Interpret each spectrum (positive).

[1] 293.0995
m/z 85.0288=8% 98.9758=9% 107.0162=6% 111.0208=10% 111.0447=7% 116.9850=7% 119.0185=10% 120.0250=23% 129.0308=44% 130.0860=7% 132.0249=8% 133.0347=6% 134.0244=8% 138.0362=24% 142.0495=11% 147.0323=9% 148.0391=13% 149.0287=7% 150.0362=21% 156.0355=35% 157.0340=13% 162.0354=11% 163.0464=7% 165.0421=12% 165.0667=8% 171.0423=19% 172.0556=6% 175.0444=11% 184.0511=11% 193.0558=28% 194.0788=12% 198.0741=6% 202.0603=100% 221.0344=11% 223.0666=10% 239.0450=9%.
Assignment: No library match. No formula scored well. Small ions: 142.0495 C6H8NO3+, 130.0860 C6H12NO2+, 85.0288 C4H5O2+. tR 0.3 min.

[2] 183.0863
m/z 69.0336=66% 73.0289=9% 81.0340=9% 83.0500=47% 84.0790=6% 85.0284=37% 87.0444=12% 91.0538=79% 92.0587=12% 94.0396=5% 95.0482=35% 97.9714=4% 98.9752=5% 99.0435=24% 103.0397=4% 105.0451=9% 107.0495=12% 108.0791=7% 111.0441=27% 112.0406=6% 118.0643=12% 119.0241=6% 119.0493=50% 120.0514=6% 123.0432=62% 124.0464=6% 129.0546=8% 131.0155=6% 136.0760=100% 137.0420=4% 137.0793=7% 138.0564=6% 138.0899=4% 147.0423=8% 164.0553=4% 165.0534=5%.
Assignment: Ion formula C6H15O6+; adduct and structure open. Much of the strong signal is not assigned to this ion. tR 0.3 min.

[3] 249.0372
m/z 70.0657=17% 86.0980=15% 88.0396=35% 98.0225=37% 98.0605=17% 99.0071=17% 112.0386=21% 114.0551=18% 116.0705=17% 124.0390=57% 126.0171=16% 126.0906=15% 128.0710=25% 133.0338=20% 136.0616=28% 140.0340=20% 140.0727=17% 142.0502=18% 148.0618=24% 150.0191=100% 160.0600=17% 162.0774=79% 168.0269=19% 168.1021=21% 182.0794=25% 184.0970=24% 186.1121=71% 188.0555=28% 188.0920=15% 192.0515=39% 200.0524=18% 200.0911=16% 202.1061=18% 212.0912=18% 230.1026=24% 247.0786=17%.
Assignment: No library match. No formula scored well. Small ions: 142.0502 C6H8NO3+, 140.0340 C6H6NO3+, 116.0705 C5H10NO2+, 114.0551 C5H8NO2+, 99.0071 C4H3O3+, 98.0605 C5H8NO+, 88.0396 C3H6NO2+. tR 0.3 min.

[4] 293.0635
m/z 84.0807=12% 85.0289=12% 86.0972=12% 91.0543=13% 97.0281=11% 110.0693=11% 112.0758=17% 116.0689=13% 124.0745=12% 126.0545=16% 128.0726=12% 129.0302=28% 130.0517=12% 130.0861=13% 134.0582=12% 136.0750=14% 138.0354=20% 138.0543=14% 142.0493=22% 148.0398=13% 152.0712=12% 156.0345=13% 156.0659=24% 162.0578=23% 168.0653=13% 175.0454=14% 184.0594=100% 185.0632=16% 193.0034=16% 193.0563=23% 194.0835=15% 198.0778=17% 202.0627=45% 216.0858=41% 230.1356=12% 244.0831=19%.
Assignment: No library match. No formula scored well. Small ions: 156.0659 C7H10NO3+, 142.0493 C6H8NO3+, 130.0861 C6H12NO2+, 126.0545 C6H8NO2+, 112.0758 C6H10NO+, 97.0281 C5H5O2+, 91.0543 C7H7+, 85.0289 C4H5O2+, 84.0807 C5H10N+. tR 0.3 min.

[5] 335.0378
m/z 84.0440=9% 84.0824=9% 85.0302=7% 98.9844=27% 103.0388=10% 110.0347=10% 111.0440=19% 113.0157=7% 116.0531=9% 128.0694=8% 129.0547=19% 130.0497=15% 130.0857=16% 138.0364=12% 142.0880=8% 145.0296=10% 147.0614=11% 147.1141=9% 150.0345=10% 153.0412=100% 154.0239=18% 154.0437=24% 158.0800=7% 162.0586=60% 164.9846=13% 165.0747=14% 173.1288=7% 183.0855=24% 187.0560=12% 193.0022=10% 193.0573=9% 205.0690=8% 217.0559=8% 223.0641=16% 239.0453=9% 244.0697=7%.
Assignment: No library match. No formula scored well. Small ions: 130.0497 C5H8NO3+, 129.0547 C6H9O3+, 111.0440 C6H7O2+, 110.0347 C4H4N3O+, 103.0388 C4H7O3+, 84.0440 C4H6NO+. tR 0.4 min.

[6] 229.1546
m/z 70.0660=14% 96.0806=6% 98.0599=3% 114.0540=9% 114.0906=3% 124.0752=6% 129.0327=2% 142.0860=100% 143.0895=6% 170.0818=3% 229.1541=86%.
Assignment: Tentatively Tmap, CC(C(=O)N1CCCC1C(=O)[O-])[N+](C)(C)C (C11H21N2O3, [M]+). Confidence 0.68. tR 0.4 min.
Possible structures (probability): Tmap, CC(C(=O)N1CCCC1C(=O)[O-])[N+](C)(C)C as [M]+, p=0.68 | C[N+](C)(C)CCC(=O)N1CCCC1C(=O)O as [M]+ (in silico), p=0.03 | not listed, p=0.29
Peak assignments: 70.0660 C4H8N+ loss of C7H13NO3 | 96.0806 C6H10N+ loss of C5H11NO3 | 114.0540 C5H8NO2+ loss of C6H13NO | 124.0752 C7H10NO+ loss of C4H11NO2 | 142.0860 C7H12NO2+ loss of C4H9NO | 229.1541 precursor

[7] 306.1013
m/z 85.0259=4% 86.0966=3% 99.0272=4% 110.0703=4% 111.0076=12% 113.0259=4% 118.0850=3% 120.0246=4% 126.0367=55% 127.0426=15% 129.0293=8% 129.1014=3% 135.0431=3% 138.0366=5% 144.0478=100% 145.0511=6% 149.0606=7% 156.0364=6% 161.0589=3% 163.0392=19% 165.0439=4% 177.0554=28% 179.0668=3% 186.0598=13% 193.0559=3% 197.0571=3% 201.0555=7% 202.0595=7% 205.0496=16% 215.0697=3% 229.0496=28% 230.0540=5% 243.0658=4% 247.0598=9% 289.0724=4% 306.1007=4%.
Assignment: Ion C12H20NO6S+, likely [M+H]+ of C12H19NO6S; structure open. This scan alone may not settle the call. Confidence 0.87. tR 0.4 min.
Possible structures for C12H19NO6S [M+H]+ (probability): Cc1ncsc1CCOC1OC(CO)C(O)C(O)C1O (in silico), p=0.17 | Cc1csc(CCOC2OC(CO)C(O)C(O)C2O)n1, p=0.03 | not listed, p=0.80
Peak assignments: 111.0076 C5H3O3+ loss of C7H17NO3S | 126.0367 C6H8NS+ loss of C6H12O6 | 138.0366 C7H8NS+ loss of C5H12O6 | 144.0478 C6H10NOS+ loss of C6H10O5 | 163.0392 C9H7O3+ loss of C3H13NO3S | 177.0554 C10H9O3+ loss of C2H11NO3S | 201.0555 C12H9O3+ loss of H11NO3S | 205.0496 C11H9O4+ loss of CH11NO2S | 306.1007 precursor

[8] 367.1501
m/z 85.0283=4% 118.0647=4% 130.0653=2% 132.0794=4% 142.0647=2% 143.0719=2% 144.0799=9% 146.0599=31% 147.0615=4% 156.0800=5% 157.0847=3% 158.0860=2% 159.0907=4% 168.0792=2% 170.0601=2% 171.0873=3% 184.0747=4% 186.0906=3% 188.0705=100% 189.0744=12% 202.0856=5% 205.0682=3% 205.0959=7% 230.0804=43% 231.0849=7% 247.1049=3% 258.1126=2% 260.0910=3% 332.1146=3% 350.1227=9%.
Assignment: [M+H]+ of C17H22N2O7; a weak lead is 1-beta-D-Glucopyranosyl-L-tryptophan, NC(Cc1cn(C2OC(CO)C(O)C(O)C2O)c2ccccc12)C(=O)O or something close to it. Confidence 0.62. tR 0.6 min.
Possible structures for C17H22N2O7 [M+H]+ (probability): Tryptophan 2-C-mannoside, NC(Cc1c(C2OC(CO)C(O)C(O)C2O)[nH]c2ccccc12)C(=O)O, p=0.29 | 1-beta-D-Glucopyranosyl-L-tryptophan, NC(Cc1cn(C2OC(CO)C(O)C(O)C2O)c2ccccc12)C(=O)O, p=0.09 | NC(Cc1c[nH]c2ccccc12)C(=O)OC1C(O)OC(CO)C(O)C1O, p=0.04 | not listed, p=0.58
Peak assignments: 85.0283 C4H5O2+ | 118.0647 C8H8N+ | 144.0799 C10H10N+ | 146.0599 C9H8NO+ | 156.0800 C11H10N+ | 184.0747 C12H10NO+ loss of C5H13NO6 | 188.0705 C11H10NO2+ loss of C6H13NO5 | 202.0856 C12H12NO2+ loss of C5H11NO5 | 230.0804 C13H12NO3+ loss of C4H11NO4 | 350.1227 C17H20NO7+ loss of NH3

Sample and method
Sample origin: Malus domestica
Instrument: maXis
Strain: Newtown Pippin
Material: apple cider
